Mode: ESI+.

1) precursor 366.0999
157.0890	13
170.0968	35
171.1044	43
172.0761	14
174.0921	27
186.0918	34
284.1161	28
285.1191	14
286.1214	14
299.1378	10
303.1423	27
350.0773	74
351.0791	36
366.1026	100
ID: Reads as metal adduct ion. RT 963 s.

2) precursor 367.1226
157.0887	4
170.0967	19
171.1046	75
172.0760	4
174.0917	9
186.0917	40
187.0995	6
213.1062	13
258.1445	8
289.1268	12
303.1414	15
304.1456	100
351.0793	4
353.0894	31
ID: Ranked ion formulas (unconfirmed): C19H19N4O2S+ (70% of fragment height). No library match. RT 964 s.

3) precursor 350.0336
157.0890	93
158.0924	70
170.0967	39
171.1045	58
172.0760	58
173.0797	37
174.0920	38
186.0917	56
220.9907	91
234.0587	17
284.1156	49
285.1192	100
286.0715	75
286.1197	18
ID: Mass differences fit C5H7NO3 to 220.9907. No confident formula. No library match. RT 965 s.

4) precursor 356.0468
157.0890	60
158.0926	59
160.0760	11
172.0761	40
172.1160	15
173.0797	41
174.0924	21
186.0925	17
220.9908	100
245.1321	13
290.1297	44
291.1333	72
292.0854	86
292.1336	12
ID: No confident formula. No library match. RT 966 s.

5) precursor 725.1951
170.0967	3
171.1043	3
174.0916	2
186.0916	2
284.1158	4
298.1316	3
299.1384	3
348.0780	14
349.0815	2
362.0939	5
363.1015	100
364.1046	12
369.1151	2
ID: Tentative composition C34H37N4O10S2+. Another ion of the same compound would help confirm this. RT 965 s.
Assigned peaks: 362.0939 C23H12N3O2+

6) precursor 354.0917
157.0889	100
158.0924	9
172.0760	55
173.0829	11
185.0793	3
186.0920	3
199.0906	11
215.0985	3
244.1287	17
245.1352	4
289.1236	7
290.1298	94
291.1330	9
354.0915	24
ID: Fragments with one fitting formula: 173.0829 C9H9N4+. Ranked ion formulas (unconfirmed): C18H16N3O3S+ (58% of fragment height). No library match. RT 966 s.

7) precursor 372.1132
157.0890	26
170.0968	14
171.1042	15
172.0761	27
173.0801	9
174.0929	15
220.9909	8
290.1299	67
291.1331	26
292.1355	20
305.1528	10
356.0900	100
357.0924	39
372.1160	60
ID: No confident formula. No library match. RT 963 s.

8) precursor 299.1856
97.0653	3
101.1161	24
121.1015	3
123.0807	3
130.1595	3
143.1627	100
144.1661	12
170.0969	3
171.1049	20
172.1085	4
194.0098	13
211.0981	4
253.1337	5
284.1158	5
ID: Tentative composition C16H27O5+. Another ion of the same compound would help confirm this. Some main peaks are unassigned, so the spectrum may be mixed. RT 964 s.

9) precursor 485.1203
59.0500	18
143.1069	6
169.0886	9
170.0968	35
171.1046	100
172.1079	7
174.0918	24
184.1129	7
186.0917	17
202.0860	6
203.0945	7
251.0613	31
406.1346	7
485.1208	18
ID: Tentative composition C24H25N2O5S2+. RT 965 s.
Assigned peaks: 59.0500 C3H7O+; 143.1069 C8H15O2+; 184.1129 C13H14N+; 186.0917 C12H12NO+; 485.1208 C24H25N2O5S2+ precursor

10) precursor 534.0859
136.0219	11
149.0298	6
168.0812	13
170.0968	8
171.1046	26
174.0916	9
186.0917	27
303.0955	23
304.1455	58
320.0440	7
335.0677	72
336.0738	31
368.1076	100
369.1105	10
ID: Ranked ion formulas (unconfirmed): C19H24N3O11S2+ (97% of fragment height). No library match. RT 963 s.

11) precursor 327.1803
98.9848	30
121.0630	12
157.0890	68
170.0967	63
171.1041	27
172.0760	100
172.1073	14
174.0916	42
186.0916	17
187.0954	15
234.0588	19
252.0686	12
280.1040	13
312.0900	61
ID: No confident formula. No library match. RT 963 s.

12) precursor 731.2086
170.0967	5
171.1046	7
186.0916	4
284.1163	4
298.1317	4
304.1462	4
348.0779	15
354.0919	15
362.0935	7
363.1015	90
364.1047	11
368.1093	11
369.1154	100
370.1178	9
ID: Ranked ion formulas (unconfirmed): C37H35N2O14+ (97% of fragment height). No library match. RT 965 s.

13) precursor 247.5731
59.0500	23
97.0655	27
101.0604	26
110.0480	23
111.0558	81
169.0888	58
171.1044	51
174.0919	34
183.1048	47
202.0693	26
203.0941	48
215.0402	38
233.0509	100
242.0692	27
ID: No confident formula. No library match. RT 965 s.

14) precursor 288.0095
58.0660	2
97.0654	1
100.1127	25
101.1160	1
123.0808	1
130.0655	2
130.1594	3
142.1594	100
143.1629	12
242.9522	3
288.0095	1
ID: No confident formula. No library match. RT 964 s.

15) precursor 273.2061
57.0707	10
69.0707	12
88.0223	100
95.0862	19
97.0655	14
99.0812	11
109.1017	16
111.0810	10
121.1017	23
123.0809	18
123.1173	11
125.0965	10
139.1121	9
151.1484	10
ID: Tentative composition C15H29O4+. RT 964 s.
Assigned peaks: 57.0707 C4H9+; 69.0707 C5H9+; 95.0862 C7H11+; 97.0655 C6H9O+; 99.0812 C6H11O+; 109.1017 C8H13+; 111.0810 C7H11O+; 121.1017 C9H13+; 123.0809 C8H11O+; 123.1173 C9H15+; 125.0965 C8H13O+; 139.1121 C9H15O+; 151.1484 C11H19+

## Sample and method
Source given for the study: environmental samples
Study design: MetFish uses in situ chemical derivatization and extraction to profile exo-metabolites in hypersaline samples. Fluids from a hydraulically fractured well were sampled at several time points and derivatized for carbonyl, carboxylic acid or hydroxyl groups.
Sample: method: amino acid targeted analysis; material: fracking fluid
Project: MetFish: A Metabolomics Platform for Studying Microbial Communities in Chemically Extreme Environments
